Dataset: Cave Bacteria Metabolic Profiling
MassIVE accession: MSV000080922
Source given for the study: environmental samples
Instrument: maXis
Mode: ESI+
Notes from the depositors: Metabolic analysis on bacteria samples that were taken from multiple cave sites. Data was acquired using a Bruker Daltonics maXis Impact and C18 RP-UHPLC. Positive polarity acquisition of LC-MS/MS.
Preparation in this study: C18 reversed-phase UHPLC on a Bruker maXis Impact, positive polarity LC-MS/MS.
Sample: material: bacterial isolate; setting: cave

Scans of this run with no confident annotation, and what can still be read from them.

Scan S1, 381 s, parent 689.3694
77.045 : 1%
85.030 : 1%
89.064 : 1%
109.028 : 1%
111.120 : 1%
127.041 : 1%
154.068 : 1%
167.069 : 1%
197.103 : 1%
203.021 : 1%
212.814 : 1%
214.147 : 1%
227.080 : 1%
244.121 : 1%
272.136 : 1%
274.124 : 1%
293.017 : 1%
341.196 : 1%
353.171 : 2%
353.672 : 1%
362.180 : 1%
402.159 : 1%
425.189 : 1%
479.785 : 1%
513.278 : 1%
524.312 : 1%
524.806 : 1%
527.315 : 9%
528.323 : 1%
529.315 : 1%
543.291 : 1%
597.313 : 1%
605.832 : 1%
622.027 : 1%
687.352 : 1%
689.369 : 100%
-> Neutral losses: C6H10O5 to 527.315. Small ions: 85.030 C4H5O2+.

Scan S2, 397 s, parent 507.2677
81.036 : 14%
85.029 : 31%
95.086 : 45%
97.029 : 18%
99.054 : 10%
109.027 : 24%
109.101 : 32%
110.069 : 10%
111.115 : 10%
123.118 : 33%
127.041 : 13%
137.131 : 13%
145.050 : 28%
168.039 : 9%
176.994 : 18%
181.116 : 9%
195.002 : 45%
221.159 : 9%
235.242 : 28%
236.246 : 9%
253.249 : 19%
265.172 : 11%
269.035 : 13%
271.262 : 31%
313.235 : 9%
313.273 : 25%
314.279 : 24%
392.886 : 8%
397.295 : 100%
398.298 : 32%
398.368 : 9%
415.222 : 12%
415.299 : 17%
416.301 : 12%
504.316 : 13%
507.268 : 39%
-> Probably LPG 16:0, C22H45O9P, as [M+Na]+. A better scan would help confirm this. Confidence 0.84.
Fragment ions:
  85.029 = C4H5O2+
  95.086 = C7H11+
  97.029 = C5H5O2+
  109.101 = C8H13+
  123.118 = C9H15+
  127.041 = C6H7O3+
  145.050 = C6H9O4+
  195.002 = C3H9NaO6P+
  271.262 = C17H35O2+
  313.273 = C19H37O3+ (loss of C3H8NaO6P)
  397.295 = C21H42NaO5+ (loss of CH3O4P)
  507.268 = C22H45NaO9P+ (precursor)

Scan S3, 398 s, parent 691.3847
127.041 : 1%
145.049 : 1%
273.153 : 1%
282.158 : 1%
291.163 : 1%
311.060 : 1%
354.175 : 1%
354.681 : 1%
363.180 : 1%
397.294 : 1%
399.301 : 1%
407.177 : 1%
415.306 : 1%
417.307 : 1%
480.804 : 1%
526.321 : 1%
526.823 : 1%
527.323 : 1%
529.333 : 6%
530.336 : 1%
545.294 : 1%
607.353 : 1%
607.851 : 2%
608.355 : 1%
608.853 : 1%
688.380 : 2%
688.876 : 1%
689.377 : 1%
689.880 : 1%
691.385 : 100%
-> Ion formula C32H60NaO14+; adduct and structure open. Another ion of the same compound would help confirm this.

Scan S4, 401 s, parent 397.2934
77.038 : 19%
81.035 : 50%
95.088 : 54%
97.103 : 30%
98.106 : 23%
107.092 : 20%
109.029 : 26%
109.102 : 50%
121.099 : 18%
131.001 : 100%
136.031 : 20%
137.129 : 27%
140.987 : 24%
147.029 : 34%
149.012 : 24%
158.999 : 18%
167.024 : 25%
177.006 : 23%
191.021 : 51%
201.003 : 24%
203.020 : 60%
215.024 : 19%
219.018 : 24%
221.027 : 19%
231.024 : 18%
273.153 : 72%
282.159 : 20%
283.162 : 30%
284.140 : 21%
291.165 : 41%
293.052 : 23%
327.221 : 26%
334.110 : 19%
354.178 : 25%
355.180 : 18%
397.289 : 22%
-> Small ions: 97.103 C7H13+.

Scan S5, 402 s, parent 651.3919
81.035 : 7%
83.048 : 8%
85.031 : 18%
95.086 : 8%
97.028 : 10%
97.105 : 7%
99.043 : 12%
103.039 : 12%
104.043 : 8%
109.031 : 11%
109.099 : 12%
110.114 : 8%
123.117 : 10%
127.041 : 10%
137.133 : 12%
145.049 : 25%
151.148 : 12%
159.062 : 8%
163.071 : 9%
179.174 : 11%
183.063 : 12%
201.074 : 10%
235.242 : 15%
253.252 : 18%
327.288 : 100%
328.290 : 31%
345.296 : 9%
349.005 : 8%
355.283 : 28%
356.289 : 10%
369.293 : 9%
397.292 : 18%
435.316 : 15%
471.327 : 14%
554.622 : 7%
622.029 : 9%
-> Ion formula probably C32H59O13+. Confidence 0.58.
Fragment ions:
  81.035 = C5H5O+
  83.048 = C5H7O+
  95.086 = C7H11+
  97.028 = C5H5O2+
  99.043 = C5H7O2+
  103.039 = C4H7O3+
  123.117 = C9H15+
  127.041 = C6H7O3+
  137.133 = C10H17+
  145.049 = C6H9O4+
  151.148 = C11H19+
  201.074 = C9H13O5+
  235.242 = C17H31+
  253.252 = C17H33O+
  327.288 = C20H39O3+
  345.296 = C20H41O4+
  355.283 = C21H39O4+
  397.292 = C23H41O5+
  471.327 = C26H47O7+ (loss of C6H12O6)
Ranked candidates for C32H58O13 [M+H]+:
  CCOC(=O)CCCCCCCC=CCCCCCCC(C)OC1OC(CO)C(O)C(O)C1OC1OC(CO)C(O)C(O)C1O (29%)
  CCCCCCCCCC(=O)OCC1OC(OC2OC(COC(=O)CCCCCCCCC)C(O)C(O)C2O)C(O)C(O)C1O (8%)
  CC(=O)CCCCCCCCCCCCCCCCCC(=O)OCC1(OC2OC(CO)C(O)C(O)C2O)OC(CO)C(O)C1O (4%)
  CC(CCCCCCC=CCCCCCCCCCC(=O)O)OC1OC(CO)C(O)C(O)C1OC1OC(CO)C(O)C(O)C1O (3%)
  none of these (56%)

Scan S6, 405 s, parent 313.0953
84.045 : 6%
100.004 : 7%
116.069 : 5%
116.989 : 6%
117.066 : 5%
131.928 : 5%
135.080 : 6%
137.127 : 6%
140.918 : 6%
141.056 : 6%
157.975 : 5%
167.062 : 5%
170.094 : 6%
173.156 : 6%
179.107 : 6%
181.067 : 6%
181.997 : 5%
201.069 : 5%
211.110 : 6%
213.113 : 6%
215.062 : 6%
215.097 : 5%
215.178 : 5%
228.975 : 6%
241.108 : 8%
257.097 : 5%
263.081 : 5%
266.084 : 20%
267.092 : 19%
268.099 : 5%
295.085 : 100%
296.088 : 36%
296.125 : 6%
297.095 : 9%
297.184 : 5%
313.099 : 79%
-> Neutral losses: H2O to 295.085, CH2O2 to 267.092. Small ions: 100.004 C3H2NO3+, 84.045 C4H6NO+.

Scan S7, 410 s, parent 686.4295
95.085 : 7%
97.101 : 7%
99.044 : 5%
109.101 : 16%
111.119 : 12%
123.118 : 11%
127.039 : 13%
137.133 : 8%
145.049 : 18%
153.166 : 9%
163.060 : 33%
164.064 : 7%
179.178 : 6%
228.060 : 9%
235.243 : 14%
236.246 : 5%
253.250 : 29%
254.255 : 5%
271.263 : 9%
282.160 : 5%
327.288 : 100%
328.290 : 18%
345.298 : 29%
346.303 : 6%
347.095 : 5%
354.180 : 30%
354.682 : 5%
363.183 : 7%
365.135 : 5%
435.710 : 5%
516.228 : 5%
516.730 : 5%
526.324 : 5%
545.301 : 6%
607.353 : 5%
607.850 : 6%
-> Ion formula probably C32H64NO14+.
Fragment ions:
  95.085 = C7H11+
  97.101 = C7H13+
  99.044 = C5H7O2+
  109.101 = C8H13+
  111.119 = C8H15+
  123.118 = C9H15+
  127.039 = C6H7O3+
  137.133 = C10H17+
  145.049 = C6H9O4+
  163.060 = C6H11O5+
  179.178 = C13H23+
  235.243 = C17H31+
  253.250 = C17H33O+
  271.263 = C17H35O2+
  327.288 = C20H39O3+
  345.298 = C20H41O4+
  516.228 = C20H38NO14+ (loss of C12H26)
  526.324 = C24H48NO11+ (loss of C8H16O3)

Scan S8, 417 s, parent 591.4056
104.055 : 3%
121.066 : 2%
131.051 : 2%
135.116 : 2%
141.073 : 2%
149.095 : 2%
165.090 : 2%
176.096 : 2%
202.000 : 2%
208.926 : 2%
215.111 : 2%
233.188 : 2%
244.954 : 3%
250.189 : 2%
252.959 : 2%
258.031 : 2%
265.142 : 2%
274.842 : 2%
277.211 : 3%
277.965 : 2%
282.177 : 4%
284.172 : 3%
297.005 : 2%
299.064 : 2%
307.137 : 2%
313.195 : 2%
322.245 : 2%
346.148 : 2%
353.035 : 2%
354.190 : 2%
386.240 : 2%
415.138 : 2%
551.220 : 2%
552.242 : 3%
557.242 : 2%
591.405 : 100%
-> Ion formula probably C29H60NaO10+. Another ion of the same compound would help confirm this.

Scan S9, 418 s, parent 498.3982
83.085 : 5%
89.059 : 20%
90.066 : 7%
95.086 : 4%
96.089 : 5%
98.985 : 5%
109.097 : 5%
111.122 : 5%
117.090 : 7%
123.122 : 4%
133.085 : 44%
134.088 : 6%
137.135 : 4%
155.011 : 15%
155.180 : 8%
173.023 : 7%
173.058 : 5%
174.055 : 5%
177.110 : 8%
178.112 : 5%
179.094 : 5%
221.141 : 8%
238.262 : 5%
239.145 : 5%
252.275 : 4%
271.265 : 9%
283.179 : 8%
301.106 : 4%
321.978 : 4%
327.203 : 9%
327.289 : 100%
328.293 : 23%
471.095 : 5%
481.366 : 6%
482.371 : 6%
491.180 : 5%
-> Ion formula probably C25H56NO8+. A better scan would help confirm this. Much of the strong signal is not assigned to this ion.

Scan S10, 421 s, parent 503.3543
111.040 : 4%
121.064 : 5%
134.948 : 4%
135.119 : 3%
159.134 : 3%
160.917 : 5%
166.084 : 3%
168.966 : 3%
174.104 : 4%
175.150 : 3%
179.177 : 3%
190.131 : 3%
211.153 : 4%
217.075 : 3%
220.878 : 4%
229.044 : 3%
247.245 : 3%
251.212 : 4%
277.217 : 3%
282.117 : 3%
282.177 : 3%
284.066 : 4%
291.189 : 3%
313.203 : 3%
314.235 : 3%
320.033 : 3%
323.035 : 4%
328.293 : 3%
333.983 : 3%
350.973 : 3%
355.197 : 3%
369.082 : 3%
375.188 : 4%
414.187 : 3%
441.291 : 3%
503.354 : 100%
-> Ion formula probably C25H52NaO8+. Another ion of the same compound would help confirm this.

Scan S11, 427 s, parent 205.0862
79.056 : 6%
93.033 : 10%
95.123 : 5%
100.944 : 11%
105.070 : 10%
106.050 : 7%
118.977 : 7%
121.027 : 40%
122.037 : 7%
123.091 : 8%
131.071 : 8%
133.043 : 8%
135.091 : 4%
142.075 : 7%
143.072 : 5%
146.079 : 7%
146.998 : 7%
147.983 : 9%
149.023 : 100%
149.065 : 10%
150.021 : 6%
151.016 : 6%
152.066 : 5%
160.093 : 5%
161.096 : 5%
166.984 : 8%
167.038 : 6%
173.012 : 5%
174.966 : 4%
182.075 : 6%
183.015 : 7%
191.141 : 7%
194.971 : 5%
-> Ion C12H13O3+, likely [M+H]+ of C12H12O3; structure open. Confidence 0.79.
Fragment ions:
  79.056 = C6H7+ (loss of C6H6O3)
  93.033 = C6H5O+ (loss of C6H8O2)
  105.070 = C8H9+ (loss of C4H4O3)
  121.027 = C7H5O2+ (loss of C5H8O)
  149.023 = C8H5O3+ (loss of C4H8)
  161.096 = C11H13O+ (loss of CO2)

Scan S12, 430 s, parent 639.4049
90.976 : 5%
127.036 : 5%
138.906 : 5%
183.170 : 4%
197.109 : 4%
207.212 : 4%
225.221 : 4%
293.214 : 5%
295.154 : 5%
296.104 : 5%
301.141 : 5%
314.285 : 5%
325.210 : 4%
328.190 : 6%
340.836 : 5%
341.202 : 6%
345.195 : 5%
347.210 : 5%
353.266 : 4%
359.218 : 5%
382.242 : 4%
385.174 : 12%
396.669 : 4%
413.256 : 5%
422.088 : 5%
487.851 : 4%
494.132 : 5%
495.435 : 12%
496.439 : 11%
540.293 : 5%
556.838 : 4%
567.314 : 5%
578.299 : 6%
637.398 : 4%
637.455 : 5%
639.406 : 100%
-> Ion formula probably C33H60NaO10+. Another ion of the same compound would help confirm this.

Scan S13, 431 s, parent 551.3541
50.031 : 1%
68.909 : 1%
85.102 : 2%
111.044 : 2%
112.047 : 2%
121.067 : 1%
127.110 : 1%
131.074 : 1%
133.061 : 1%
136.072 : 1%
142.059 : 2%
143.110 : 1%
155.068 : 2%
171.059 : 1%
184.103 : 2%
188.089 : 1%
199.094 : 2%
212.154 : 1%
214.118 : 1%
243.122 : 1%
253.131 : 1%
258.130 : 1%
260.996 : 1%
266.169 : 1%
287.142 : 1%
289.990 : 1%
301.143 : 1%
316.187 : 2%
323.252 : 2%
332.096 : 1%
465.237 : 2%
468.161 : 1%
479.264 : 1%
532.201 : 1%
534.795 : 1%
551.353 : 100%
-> Ion formula probably C29H52NaO8+. Another ion of the same compound would help confirm this.

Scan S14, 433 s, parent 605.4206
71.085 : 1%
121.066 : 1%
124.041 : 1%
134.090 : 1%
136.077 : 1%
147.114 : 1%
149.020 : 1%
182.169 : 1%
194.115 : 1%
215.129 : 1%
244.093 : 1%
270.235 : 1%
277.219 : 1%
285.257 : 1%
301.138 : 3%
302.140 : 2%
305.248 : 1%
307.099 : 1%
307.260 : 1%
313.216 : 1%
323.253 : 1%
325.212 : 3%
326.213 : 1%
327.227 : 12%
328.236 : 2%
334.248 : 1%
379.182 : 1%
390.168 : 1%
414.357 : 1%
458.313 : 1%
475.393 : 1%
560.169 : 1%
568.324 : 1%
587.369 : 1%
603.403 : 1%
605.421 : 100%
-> Tentatively Polidocanol, CCCCCCCCCCCCOCCOCCOCCOCCOCCOCCOCCOCCOCCO or a related isomer (C30H62O10, [M+Na]+). Another ion of the same compound would help confirm this. Confidence 0.56.
Fragment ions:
  71.085 = C5H11+
  121.066 = C8H9O+
  215.129 = C11H19O4+
  277.219 = C18H29O2+
  323.253 = C18H36NaO3+
  605.421 = C30H62NaO10+ (precursor)

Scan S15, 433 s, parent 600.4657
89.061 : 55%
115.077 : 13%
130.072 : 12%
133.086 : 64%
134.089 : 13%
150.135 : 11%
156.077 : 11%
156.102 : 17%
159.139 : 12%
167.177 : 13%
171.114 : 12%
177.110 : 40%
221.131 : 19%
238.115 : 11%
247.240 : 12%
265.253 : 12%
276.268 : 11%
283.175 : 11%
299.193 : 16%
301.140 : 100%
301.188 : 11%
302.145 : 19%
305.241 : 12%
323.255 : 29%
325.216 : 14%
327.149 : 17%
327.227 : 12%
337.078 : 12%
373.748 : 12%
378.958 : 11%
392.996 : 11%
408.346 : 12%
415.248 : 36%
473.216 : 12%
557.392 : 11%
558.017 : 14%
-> Ion formula probably C30H66NO10+. Much of the strong signal is not assigned to this ion.

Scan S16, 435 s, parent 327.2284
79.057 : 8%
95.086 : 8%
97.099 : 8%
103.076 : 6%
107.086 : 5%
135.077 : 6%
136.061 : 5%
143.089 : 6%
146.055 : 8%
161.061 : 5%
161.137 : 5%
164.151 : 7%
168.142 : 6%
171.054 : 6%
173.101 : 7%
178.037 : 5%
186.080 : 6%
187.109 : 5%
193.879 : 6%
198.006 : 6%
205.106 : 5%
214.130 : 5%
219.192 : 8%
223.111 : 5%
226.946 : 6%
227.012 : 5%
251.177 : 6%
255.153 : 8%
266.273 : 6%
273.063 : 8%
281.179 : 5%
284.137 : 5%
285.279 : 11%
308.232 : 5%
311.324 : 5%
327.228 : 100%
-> Ion formula probably C22H31O2+. A better scan would help confirm this.
